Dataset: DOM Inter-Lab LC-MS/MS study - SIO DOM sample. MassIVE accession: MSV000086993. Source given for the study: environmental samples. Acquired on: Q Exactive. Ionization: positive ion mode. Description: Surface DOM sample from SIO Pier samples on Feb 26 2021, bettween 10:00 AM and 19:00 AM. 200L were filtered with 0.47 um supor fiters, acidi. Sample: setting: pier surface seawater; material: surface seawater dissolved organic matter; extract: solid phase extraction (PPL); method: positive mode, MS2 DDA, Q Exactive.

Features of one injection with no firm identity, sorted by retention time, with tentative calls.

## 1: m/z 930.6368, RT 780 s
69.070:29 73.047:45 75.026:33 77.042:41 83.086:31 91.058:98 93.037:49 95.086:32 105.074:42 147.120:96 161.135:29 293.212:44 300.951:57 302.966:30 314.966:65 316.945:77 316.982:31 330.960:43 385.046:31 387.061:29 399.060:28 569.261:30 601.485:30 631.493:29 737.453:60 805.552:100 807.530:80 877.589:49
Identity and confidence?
Low-mass fragments fit 95.086 C7H11+, 83.086 C6H11+, 69.070 C5H9+. No confident formula. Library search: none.

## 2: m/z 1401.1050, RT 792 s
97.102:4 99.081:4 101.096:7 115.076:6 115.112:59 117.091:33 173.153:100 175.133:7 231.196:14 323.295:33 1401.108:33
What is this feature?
Low-mass fragments fit 117.091 C6H13O2+, 115.112 C7H15O+, 115.076 C6H11O2+, 101.096 C6H13O+. No confident formula. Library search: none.

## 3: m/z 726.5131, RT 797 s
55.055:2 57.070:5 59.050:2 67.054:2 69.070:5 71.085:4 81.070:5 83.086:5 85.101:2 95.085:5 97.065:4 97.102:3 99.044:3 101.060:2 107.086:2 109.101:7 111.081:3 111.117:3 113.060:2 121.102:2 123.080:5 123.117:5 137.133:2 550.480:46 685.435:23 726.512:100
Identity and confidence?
Precursor loses C6H8O6 to 550.480. Low-mass fragments fit 123.117 C9H15+, 111.117 C8H15+, 111.081 C7H11O+, 109.101 C8H13+, 99.044 C5H7O2+, 97.102 C7H13+, 97.065 C6H9O+, 95.085 C7H11+, 85.101 C6H13+, 83.086 C6H11+, 81.070 C6H9+, 71.085 C5H11+, 69.070 C5H9+, 67.054 C5H7+, 57.070 C4H9+. No confident formula. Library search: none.

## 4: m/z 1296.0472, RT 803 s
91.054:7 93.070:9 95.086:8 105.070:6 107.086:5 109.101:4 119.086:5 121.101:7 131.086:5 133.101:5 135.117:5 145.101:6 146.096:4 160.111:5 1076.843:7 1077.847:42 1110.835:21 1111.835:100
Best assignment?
Low-mass fragments fit 145.101 C11H13+, 133.101 C10H13+, 131.086 C10H11+, 119.086 C9H11+, 107.086 C8H11+, 105.070 C8H9+, 95.086 C7H11+, 93.070 C7H9+, 91.054 C7H7+. No confident formula. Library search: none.

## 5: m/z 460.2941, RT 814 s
57.070:24[C4H9+] 69.070:6[C5H9+] 71.086:22[C5H11+] 73.065:4[C4H9O+] 83.085:6[C6H11+] 85.101:16[C6H13+] 89.060:87[C4H9O2+] 95.086:6[C7H11+] 97.065:13[C6H9O+] 97.101:4[C7H13+] 99.044:12[C5H7O2+] 101.060:4[C5H9O2+] 107.071:8[C4H11O3+] 109.065:6[C7H9O+] 109.101:7[C8H13+] 111.081:4[C7H11O+] 113.060:6[C6H9O2+] 115.076:5[C6H11O2+] 121.101:5 123.081:13 123.117:5[C9H15+] 133.086:37[C6H13O3+] 137.096:4[C9H13O+] 151.097:5[C6H15O4+] 169.086:6[C9H13O3+] 177.112:9[C8H17O4+] 195.122:34[C8H19O5+] 363.311:100[C20H43O5+]
What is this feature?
Tentatively CCCCCCCCCCCCOCCOCCOCCOCCOS(=O)(=O)O or a related isomer (C20H42O8S, [M+NH4]+). Likely class: Organic sulfuric acids and derivatives.
Candidates for C20H42O8S [M+NH4]+, with the chance of each: CCCCCCCCCCCCOCCOCCOCCOCCOS(=O)(=O)O, p=53%; other, p=47%

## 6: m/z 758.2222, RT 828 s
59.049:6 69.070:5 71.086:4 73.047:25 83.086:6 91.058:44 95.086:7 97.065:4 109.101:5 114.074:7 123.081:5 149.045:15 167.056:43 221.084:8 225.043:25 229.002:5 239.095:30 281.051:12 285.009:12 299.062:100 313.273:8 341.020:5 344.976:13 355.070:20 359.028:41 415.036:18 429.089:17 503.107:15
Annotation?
Low-mass fragments fit 149.045 C5H9O5+, 95.086 C7H11+, 83.086 C6H11+, 59.049 C3H7O+. No confident formula. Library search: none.

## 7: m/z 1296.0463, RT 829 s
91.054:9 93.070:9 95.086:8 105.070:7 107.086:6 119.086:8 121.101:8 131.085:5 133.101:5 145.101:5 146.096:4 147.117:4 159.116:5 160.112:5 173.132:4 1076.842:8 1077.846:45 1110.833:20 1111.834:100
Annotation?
Low-mass fragments fit 119.086 C9H11+, 107.086 C8H11+, 105.070 C8H9+, 95.086 C7H11+, 93.070 C7H9+, 91.054 C7H7+. No confident formula. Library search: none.

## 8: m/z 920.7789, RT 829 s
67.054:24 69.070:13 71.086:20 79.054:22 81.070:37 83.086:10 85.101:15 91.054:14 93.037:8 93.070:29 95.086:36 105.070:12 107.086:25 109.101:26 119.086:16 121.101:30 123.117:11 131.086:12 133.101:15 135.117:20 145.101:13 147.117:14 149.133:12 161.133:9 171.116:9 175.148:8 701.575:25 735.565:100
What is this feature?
Low-mass fragments fit 171.116 C13H15+, 161.133 C12H17+, 149.133 C11H17+, 147.117 C11H15+, 145.101 C11H13+, 135.117 C10H15+, 133.101 C10H13+, 131.086 C10H11+, 123.117 C9H15+, 119.086 C9H11+, 109.101 C8H13+, 107.086 C8H11+, 105.070 C8H9+, 95.086 C7H11+, 93.070 C7H9+, 91.054 C7H7+, 85.101 C6H13+, 83.086 C6H11+, 81.070 C6H9+, 79.054 C6H7+, 71.086 C5H11+, 69.070 C5H9+, 67.054 C5H7+. No confident formula. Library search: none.

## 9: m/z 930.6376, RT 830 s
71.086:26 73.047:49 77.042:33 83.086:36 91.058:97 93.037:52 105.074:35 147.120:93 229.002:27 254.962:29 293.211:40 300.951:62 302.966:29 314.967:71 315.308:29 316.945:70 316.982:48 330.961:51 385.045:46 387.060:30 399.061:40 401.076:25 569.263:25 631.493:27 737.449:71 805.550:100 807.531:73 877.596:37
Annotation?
Low-mass fragments fit 83.086 C6H11+, 71.086 C5H11+. No confident formula. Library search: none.

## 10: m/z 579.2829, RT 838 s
123.081:5 123.117:4[C9H15+] 232.929:6 249.003:5 320.833:6 353.266:100[C19H38NaO4+] 404.759:4 457.069:4 477.091:7 497.066:7 515.068:17 533.082:15 538.087:4 547.208:4 556.099:5 579.285:28[C25H48NaO11S+ (precursor)]
What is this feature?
Tentatively the lipid SQMG 16:0 (C25H48O11S, [M+Na]+). Another ion of the same compound would help confirm this.

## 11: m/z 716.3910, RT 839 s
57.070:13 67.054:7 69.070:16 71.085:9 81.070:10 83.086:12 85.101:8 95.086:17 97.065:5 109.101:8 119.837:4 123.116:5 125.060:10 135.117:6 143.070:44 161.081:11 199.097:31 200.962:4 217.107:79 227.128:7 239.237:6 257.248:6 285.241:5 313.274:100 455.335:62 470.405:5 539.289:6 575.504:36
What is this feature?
Low-mass fragments fit 143.070 C7H11O3+, 135.117 C10H15+, 125.060 C7H9O2+, 123.116 C9H15+, 109.101 C8H13+, 97.065 C6H9O+, 95.086 C7H11+, 85.101 C6H13+, 83.086 C6H11+, 81.070 C6H9+, 71.085 C5H11+, 69.070 C5H9+, 67.054 C5H7+, 57.070 C4H9+. No confident formula. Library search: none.

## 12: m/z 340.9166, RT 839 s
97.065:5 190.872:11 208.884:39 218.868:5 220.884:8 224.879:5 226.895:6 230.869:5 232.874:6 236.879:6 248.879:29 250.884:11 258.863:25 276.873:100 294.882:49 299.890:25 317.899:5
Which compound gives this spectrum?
Reads as inorganic or metal-containing ion.

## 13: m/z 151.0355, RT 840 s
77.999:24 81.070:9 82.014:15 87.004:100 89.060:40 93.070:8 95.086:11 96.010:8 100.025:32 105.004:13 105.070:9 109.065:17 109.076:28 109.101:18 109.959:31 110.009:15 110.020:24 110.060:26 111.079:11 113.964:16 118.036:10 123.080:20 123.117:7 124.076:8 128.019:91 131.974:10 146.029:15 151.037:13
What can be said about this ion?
No confident formula. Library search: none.

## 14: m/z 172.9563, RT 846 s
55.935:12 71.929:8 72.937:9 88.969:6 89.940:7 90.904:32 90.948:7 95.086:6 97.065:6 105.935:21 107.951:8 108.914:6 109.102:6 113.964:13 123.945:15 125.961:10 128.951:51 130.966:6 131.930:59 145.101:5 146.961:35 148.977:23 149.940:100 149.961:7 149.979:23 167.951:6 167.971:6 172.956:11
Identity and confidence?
No confident formula. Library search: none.
